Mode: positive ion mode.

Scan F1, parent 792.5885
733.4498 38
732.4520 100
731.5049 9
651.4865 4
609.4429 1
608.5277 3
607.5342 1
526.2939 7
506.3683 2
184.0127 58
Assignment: Tentative composition C46H83NO7P+. Much of the strong signal is not assigned to this ion. tR 19.9 min.

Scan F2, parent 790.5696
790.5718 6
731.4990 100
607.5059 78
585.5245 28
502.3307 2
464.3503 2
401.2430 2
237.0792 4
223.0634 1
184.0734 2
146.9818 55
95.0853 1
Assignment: C44H82NNaO7P+; most likely C44H82NO7P as [M+Na]+. No structure assigned. tR 19.9 min.
Assigned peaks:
m/z 146.9818 C2H5NaO4P+
m/z 585.5245 C39H69O3+
m/z 731.4990 C41H73NaO7P+
m/z 790.5718 C44H82NNaO7P+ precursor

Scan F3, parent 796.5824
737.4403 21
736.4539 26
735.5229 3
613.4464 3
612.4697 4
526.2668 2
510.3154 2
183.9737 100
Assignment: Tentative composition C45H83NO8P+. This scan alone may not settle the call. Much of the strong signal is not assigned to this ion. tR 19.6 min.

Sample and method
Organism or sample type: Homo sapiens
Mass spectrometer: LTQ Velos ETD
Sample: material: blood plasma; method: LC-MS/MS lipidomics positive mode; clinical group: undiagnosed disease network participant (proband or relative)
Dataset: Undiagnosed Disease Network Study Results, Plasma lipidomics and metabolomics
